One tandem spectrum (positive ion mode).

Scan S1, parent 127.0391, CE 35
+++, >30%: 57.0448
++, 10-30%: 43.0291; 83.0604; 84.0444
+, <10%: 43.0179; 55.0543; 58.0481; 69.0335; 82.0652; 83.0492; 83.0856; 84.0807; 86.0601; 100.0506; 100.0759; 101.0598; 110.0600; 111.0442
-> Ion formula probably C6H7O3+. The call may need more than this one scan. Some main peaks are unassigned, so the spectrum may be mixed. Observed at 15.3 min.

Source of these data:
Instrument: Thermo Orbitrap Exploris 480
Preparation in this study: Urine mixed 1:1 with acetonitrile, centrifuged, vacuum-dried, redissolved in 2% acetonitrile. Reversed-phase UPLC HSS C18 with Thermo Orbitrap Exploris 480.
Sample metadata: run type: pooled QC; material: Urine; chromatography: Reversed phase; ACQUITY UPLC HSS C18 (100 x 2.1mm,1.8um); sample source: Solvent Mixture
Dataset: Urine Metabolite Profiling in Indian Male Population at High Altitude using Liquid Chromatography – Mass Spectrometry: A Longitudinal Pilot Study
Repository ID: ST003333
